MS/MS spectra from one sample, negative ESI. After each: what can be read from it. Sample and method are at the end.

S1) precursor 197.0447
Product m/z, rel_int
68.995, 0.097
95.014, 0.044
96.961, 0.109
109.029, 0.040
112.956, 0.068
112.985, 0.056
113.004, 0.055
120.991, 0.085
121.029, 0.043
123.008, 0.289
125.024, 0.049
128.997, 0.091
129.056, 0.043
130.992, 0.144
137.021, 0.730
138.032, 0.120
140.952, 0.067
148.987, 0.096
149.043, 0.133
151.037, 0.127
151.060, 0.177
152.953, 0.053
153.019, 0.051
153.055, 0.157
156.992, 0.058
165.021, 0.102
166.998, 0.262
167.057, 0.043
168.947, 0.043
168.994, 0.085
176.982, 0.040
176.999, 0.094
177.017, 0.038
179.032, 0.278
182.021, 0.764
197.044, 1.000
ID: Tentative composition C9H9O5-. The spectrum may be mixed. RT 5.0 min. Energy setting: 40.

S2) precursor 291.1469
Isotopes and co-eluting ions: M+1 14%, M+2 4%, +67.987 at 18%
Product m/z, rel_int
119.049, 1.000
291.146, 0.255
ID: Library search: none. Ranked ion formulas (unconfirmed): C14H19N4O3- 0.19. RT 5.0 min. Energy setting: 40.

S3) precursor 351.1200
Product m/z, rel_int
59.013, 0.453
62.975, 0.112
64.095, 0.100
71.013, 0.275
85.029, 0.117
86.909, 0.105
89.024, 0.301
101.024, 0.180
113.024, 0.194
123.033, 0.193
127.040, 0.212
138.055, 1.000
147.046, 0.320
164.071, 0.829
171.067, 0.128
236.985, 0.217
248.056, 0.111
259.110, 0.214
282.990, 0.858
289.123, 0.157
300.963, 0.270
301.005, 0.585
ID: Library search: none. No confident formula. The spectrum may be mixed. RT 5.0 min. Energy setting: 40.

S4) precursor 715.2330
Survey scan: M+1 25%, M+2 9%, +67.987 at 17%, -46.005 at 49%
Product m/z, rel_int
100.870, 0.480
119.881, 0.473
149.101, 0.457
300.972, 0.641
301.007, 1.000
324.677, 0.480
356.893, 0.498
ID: Tentative composition C28H43O21-. Another ion of the same compound would help confirm this. Some main peaks are unassigned, so the spectrum may be mixed. RT 5.0 min. Energy setting: 40.

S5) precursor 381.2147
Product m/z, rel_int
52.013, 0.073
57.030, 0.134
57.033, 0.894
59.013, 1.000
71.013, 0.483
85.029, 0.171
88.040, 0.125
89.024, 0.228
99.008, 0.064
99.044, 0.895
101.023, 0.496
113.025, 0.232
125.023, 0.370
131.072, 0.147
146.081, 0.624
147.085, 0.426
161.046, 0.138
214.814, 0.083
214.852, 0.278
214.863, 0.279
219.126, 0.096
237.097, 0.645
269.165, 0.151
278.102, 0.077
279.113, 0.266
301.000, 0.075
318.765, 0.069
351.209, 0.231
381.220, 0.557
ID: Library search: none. Ranked ion formulas (unconfirmed): C18H29N4O5- 0.43. The spectrum may be mixed. RT 5.0 min. Energy setting: 40.

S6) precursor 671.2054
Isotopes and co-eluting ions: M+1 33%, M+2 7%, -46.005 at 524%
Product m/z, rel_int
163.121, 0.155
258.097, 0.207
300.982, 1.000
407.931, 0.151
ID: Tentative composition C26H39O20-. Another ion of the same compound would help confirm this. (p = 0.89). RT 5.0 min. Energy setting: 40.

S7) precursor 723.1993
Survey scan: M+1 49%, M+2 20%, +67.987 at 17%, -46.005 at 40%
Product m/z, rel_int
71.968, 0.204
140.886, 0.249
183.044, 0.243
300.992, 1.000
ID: Tentative composition C36H37Cl2N4O8-. (p = 0.60). RT 5.0 min. Energy setting: 40.

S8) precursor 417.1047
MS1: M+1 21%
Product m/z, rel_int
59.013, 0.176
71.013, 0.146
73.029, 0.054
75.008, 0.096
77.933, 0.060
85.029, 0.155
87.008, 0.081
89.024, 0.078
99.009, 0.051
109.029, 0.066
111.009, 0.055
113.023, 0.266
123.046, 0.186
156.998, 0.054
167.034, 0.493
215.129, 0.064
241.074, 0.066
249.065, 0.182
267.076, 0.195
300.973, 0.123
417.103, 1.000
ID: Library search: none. No confident formula. RT 5.0 min. Energy setting: 40.

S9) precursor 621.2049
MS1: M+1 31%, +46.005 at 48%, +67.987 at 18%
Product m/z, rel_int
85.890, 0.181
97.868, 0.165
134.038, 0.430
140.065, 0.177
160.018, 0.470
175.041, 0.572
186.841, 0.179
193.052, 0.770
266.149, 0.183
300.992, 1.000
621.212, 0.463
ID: The ion is C26H37O17-. This scan alone may not settle the call. RT 5.0 min. Energy setting: 40.

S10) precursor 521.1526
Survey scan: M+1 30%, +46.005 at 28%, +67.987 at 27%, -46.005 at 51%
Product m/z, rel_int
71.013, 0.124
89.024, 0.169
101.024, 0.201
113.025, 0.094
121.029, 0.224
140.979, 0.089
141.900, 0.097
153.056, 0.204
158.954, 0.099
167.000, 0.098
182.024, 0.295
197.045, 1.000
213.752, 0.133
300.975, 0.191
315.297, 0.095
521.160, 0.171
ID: Tentative composition C21H29O15-. This scan alone may not settle the call. RT 5.0 min. Energy setting: 40.

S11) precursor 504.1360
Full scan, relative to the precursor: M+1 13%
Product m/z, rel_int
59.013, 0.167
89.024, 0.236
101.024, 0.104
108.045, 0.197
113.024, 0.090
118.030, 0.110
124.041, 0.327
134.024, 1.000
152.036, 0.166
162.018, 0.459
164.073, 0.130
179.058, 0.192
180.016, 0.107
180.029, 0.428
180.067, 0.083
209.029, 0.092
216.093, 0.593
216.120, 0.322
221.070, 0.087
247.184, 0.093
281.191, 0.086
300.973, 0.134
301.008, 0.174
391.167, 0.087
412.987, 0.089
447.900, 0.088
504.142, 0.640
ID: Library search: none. No confident formula. Losses from the precursor: C12H20O10 to 180.029. RT 5.0 min. Energy setting: 40.

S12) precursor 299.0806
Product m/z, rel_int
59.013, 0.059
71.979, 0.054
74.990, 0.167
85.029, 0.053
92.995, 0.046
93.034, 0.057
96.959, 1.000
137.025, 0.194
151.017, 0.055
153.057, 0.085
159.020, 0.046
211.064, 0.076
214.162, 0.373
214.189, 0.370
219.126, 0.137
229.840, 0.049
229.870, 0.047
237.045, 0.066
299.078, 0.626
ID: Tentative composition C10H19O8S-. (p = 0.62) The spectrum may be mixed. RT 5.0 min. Energy setting: 40.
Assigned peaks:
  m/z 59.013 C2H3O2-
  m/z 74.990 C2H3OS-
  m/z 85.029 C4H5O2-
  m/z 93.034 C6H5O-
  m/z 96.959 HO4S-
  m/z 299.078 precursor

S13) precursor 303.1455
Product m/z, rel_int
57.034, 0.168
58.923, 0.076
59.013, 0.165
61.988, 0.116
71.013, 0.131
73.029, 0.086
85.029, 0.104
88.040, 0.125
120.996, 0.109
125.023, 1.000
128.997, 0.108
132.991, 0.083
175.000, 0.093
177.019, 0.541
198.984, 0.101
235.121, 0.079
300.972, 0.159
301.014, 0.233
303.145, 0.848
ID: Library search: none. No confident formula. The spectrum may be mixed. RT 5.0 min. Energy setting: 40.

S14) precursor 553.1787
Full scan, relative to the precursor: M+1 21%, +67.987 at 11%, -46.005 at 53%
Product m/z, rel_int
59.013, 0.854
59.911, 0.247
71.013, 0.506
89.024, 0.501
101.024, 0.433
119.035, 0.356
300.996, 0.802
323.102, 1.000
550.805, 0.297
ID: Tentative composition C22H33O16-. (p = 0.69). RT 5.0 min. Energy setting: 40.
Assigned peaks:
  m/z 59.013 C2H3O2-
  m/z 71.013 C3H3O2-
  m/z 89.024 C3H5O3-
  m/z 101.024 C4H5O3-
  m/z 119.035 C4H7O4-

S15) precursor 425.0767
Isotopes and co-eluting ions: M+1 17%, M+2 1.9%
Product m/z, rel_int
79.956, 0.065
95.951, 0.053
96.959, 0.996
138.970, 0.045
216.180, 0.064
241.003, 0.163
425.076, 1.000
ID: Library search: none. Ranked ion formulas (unconfirmed): C16H17N4O8S- 0.36. RT 5.0 min. Energy setting: 40.

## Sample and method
Organism: Triticum aestivum
MS platform: Thermo Q Exactive HF-X Orbitrap
Strain: Zhengmai 7698
Material: grain
Method: negative polarity, C18
Extract: 80% methanol
Sample: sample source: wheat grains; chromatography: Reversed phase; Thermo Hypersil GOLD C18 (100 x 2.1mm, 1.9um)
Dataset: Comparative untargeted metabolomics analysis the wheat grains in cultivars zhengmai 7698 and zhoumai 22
